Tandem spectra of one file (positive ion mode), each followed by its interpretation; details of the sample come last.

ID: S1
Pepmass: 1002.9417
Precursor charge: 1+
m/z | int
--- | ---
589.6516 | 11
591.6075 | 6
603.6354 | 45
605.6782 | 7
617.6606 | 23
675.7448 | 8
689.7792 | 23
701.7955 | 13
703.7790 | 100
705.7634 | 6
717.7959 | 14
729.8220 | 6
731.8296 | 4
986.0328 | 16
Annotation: Best ion formula, uncertain: C64H124NO6+. This scan alone may not settle the call. tR 74.1 min.

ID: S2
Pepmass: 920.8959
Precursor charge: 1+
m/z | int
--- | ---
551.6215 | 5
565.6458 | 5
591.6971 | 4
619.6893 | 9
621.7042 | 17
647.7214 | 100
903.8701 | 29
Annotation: Best ion formula, uncertain: C59H118NO5+. tR 74.1 min.

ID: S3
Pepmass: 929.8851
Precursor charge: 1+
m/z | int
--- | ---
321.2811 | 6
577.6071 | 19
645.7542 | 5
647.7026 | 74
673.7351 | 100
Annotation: Best ion formula, uncertain: C61H117O5+. Another ion of the same compound would help confirm this. Much of the strong signal is not assigned to this ion. tR 74.1 min.

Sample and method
Organism or sample type: Homo sapiens
Mass spectrometer: LTQ Orbitrap Velos
Method: lipidomics, positive mode
Material: Calu-3 2B4 cells
Treatment: icMERS-CoV infection
Time: 7 hours
Title: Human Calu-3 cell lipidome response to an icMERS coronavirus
